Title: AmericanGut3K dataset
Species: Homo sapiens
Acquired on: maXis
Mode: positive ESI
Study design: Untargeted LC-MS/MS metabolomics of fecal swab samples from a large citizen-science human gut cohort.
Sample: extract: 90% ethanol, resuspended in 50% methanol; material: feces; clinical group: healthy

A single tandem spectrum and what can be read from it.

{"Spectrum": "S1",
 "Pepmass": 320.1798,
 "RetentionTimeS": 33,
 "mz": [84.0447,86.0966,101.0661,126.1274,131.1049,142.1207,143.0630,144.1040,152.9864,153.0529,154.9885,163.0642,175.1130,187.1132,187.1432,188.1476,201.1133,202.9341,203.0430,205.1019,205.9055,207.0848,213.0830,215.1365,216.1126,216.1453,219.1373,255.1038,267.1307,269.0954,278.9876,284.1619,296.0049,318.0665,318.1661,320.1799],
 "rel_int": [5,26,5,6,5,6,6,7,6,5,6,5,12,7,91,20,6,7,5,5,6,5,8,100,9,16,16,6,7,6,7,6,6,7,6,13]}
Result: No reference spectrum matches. No confident formula. Small ions: 126.1274 C8H16N+, 86.0966 C5H12N+. Commonly read as 86.0966 (leucine or isoleucine immonium), though other structures fit.
